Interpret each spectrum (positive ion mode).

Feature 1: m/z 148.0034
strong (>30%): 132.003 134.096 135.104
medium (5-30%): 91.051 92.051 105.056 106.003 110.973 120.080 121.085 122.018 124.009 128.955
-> Ion formula probably C2H7NNaO3S+. Some main peaks are unassigned, so the spectrum may be mixed. RT 3.6 min.

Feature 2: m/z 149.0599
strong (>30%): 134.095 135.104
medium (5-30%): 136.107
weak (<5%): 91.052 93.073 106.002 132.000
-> Ion formula probably C9H9O2+. This ion alone may not settle the call. Some main peaks are unassigned, so the spectrum may be mixed. RT 7.9 min.

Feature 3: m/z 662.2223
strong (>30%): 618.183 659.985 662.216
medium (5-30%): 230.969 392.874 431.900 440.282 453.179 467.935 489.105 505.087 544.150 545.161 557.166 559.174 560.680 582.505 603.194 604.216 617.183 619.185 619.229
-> Unknown. RT 8.1 min.

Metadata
Sample origin: Streptococcus parasanguinis
Acquired on: maXis
Preparation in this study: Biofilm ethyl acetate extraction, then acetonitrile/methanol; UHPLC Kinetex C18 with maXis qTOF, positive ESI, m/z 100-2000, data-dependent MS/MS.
Material: biofilm extract
Dataset: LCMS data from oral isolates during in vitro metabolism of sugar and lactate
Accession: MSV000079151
